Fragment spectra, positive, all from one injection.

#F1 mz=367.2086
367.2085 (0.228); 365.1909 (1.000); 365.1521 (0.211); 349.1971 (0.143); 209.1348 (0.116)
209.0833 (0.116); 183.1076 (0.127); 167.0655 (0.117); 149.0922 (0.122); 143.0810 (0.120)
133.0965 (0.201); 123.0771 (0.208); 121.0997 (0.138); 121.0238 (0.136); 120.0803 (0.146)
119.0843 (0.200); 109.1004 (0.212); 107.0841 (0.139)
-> Losses from the precursor: H2O to 349.1971. Low-mass fragments fit 149.0922 C5H13N2O3+, 143.0810 C6H11N2O2+, 133.0965 C5H13N2O2+, 120.0803 C8H10N+, 109.1004 C8H13+. Retention 225 s.

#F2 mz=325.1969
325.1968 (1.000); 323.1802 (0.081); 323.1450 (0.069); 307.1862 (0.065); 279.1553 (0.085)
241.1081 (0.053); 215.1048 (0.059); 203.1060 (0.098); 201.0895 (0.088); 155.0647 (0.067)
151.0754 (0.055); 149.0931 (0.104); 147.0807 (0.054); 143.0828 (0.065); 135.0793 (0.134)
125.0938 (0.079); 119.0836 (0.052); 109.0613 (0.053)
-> Ion formula probably C16H30NaO5+. This scan alone may not settle the call. Retention 195 s.

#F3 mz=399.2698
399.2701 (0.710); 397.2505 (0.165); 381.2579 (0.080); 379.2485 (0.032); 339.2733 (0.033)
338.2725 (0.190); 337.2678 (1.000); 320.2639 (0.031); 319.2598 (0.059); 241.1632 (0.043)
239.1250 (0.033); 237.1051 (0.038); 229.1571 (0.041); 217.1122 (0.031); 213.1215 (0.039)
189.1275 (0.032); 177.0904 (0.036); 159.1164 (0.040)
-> Ion formula probably C20H40NaO6+. This scan alone may not settle the call. Much of the strong signal is not assigned to this ion. Retention 217 s.

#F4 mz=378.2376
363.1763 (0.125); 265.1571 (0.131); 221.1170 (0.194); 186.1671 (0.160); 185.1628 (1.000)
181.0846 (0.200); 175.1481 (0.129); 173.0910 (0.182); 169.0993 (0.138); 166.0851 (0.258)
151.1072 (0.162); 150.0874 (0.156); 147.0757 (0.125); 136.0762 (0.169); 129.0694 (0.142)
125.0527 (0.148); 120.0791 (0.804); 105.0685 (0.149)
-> C20H32N3O4+; most likely C20H31N3O4 as [M+H]+. No structure assigned. Retention 194 s.

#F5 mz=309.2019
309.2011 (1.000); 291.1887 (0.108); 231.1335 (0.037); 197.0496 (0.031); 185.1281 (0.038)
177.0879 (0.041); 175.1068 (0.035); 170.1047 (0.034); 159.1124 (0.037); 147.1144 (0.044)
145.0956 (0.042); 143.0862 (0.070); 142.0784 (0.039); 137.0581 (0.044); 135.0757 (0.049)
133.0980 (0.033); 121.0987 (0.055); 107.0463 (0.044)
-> Not annotated. Retention 228 s.

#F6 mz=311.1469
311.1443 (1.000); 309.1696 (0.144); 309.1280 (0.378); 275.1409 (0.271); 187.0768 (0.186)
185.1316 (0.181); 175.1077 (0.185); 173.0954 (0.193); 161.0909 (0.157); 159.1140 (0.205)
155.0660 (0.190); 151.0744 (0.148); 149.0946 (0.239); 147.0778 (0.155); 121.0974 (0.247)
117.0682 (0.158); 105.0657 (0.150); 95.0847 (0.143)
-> Losses from the precursor: C6H10O5 to 149.0946. Low-mass fragments fit 121.0974 C4H13N2O2+, 105.0657 C3H9N2O2+, 95.0847 C7H11+. Retention 177 s.

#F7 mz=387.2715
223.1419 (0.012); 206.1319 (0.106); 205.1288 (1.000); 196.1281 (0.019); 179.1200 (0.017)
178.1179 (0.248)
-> Ion formula probably C20H36N4NaO2+. Another ion of the same compound would help confirm this. Much of the strong signal is not assigned to this ion. Retention 209 s.

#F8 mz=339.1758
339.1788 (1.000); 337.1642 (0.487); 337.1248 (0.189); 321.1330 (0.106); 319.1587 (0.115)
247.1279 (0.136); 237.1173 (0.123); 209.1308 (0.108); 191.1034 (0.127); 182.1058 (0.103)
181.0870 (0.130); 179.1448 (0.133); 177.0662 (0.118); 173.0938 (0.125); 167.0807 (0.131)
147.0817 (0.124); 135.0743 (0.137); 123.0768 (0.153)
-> Ion formula probably C16H28NaO6+. This scan alone may not settle the call. Retention 180 s.

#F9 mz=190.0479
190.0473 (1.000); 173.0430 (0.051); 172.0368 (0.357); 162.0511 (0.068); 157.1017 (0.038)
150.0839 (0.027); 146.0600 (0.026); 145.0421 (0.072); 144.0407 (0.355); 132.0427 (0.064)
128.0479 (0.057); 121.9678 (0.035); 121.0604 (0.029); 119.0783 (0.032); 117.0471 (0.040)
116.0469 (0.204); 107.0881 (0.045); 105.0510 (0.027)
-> Ion formula probably C8H9NNaO3+. This scan alone may not settle the call. Retention 179 s.
Ranked candidates for C8H9NO3 [M+Na]+: 34% Glycin, O=C(O)CNc1ccc(O)cc1; 66% none of these
Peak assignments: 116.0469 C6H7NNa+; 128.0479 C7H7NNa+; 132.0427 C6H7NNaO+; 172.0368 C8H7NNaO2+; 190.0473 precursor

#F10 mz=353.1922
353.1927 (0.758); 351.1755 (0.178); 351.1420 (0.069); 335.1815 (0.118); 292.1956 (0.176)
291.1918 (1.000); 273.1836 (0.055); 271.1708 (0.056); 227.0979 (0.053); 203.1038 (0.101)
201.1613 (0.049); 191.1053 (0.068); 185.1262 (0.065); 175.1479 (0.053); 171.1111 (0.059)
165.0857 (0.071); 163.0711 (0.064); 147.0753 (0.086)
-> Ion formula probably C17H30NaO6+. This scan alone may not settle the call. Retention 206 s.
Peak assignments: 175.1479 C13H19+; 203.1038 C11H16NaO2+; 273.1836 C16H26NaO2+; 291.1918 C16H28NaO3+; 335.1815 C17H28NaO5+; 353.1927 precursor

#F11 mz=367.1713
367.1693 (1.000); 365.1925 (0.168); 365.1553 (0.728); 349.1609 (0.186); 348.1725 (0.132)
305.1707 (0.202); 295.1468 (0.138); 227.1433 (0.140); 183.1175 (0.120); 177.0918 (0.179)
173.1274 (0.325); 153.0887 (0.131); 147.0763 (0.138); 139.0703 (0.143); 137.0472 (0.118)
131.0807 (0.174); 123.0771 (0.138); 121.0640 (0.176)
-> Losses from the precursor: H2O to 349.1609. Low-mass fragments fit 147.0763 C5H11N2O3+, 131.0807 C5H11N2O2+. Ranked ion formulas (unconfirmed): C15H23N6O5+ 0.09. Retention 186 s.

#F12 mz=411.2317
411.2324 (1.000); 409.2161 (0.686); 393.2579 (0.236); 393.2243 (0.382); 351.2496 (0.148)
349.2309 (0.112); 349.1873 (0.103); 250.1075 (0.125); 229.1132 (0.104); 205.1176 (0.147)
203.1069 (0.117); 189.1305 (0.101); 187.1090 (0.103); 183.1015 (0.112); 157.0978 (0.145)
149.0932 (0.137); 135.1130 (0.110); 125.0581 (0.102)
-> Low-mass fragments fit 135.1130 C5H15N2O2+. Retention 216 s.

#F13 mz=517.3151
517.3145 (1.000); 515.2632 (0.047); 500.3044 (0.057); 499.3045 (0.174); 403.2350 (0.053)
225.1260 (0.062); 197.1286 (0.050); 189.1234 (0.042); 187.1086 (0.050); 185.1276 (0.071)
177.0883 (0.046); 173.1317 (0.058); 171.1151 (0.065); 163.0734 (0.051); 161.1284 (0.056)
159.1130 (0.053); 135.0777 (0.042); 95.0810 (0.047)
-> Ion formula C30H45O7+; adduct and structure open. This scan alone may not settle the call. Retention 218 s.

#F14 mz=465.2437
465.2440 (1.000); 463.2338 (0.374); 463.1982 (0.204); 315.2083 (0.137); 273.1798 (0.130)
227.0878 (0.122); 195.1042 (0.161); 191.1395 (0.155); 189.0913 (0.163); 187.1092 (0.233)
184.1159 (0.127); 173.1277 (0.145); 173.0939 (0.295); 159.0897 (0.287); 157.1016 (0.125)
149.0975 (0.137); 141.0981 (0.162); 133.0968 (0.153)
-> Ion formula probably C23H38NaO8+. This scan alone may not settle the call. Retention 225 s.

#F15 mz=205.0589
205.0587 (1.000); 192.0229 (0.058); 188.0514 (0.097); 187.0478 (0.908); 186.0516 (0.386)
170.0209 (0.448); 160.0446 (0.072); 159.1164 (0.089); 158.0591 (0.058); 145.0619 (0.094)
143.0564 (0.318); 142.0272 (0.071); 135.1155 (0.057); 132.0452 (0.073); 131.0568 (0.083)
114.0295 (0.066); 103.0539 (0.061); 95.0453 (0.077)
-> Losses from the precursor: H2O to 187.0478, H2O + NH3 to 170.0209. Low-mass fragments fit 103.0539 C8H7+. Retention 190 s.

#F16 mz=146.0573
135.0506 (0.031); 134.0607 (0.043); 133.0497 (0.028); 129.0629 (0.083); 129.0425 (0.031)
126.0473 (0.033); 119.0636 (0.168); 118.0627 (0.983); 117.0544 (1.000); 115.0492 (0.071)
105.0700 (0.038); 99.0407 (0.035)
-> Ion formula probably C7H9NNaO+. Retention 184 s.
Peak assignments: 118.0627 C6H9NNa+

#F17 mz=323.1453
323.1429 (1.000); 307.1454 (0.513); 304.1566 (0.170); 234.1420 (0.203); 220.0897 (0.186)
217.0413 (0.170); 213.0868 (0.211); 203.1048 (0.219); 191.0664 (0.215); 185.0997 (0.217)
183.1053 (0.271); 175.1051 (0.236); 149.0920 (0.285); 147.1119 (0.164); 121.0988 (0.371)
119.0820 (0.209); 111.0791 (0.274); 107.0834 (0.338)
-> Low-mass fragments fit 149.0920 C5H13N2O3+, 147.1119 C6H15N2O2+. Retention 179 s.

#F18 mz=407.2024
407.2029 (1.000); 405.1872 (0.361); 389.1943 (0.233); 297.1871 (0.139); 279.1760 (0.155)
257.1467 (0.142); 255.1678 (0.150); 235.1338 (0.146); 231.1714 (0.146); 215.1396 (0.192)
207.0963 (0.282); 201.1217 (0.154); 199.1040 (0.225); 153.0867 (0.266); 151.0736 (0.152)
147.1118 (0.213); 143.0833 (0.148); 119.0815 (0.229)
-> Ion formula probably C20H32NaO7+. This scan alone may not settle the call. Retention 223 s.

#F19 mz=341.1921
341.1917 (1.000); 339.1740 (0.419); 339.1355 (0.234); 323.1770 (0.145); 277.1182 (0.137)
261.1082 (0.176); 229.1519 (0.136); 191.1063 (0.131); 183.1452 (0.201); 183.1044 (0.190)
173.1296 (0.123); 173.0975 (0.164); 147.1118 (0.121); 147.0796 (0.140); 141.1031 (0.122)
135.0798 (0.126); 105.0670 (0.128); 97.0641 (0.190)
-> Unassigned. Retention 176 s.

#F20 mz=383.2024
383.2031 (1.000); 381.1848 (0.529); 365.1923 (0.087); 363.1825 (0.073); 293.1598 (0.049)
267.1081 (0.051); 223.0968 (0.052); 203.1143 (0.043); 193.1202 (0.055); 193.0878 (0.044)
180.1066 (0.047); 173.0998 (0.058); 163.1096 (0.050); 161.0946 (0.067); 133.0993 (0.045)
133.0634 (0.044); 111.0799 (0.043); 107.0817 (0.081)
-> Losses from the precursor: H2O to 365.1923. Low-mass fragments fit 107.0817 C3H11N2O2+. Retention 201 s.

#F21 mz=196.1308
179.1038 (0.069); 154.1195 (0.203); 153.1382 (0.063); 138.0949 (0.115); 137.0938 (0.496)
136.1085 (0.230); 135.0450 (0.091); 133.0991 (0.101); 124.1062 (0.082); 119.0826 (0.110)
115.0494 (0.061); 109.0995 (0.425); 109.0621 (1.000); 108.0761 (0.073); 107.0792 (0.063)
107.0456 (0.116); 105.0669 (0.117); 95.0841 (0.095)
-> Ion formula probably C9H19NNaO2+. Retention 181 s.
Peak assignments: 109.0621 C5H10NaO+; 137.0938 C7H14NaO+; 154.1195 C7H17NNaO+; 179.1038 C9H16NaO2+

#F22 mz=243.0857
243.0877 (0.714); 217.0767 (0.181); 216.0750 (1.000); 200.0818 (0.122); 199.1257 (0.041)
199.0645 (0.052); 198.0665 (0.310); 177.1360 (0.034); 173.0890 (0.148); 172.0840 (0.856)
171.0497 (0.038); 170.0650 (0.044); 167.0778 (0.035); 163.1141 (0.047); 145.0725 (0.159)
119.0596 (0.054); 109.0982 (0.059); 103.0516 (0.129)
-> Losses from the precursor: HCN to 216.0750. Low-mass fragments fit 119.0596 C7H7N2+. Retention 200 s.

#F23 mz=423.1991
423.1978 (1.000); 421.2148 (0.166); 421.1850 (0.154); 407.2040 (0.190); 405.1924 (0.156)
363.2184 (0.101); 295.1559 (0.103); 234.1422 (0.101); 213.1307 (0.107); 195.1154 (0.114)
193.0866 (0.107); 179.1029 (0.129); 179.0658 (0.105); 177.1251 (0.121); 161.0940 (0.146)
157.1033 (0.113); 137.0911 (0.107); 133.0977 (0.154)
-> Ion formula probably C20H32NaO8+. This scan alone may not settle the call. Retention 214 s.

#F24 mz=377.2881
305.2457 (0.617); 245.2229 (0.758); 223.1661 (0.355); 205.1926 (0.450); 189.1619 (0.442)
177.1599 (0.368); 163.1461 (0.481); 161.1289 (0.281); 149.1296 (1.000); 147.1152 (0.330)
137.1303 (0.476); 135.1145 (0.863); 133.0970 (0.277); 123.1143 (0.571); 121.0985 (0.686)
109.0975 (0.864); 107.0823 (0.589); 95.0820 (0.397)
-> Low-mass fragments fit 133.0970 C5H13N2O2+. Retention 216 s.

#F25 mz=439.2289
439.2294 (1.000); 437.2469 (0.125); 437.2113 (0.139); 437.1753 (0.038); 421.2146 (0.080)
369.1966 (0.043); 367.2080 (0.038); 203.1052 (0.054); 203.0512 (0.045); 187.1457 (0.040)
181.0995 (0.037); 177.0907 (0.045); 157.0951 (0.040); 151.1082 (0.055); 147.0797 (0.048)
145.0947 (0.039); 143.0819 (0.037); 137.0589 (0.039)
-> Ion formula probably C21H36NaO8+. This scan alone may not settle the call. Retention 222 s.

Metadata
Organism: Atta texana
Mass spectrometer: maXis
This injection: setting: fungus garden layer B; method: C18 reversed phase LC, maXis Q-TOF, ESI positive; extract: dichloromethane-methanol (2:1); material: fungus garden
Project: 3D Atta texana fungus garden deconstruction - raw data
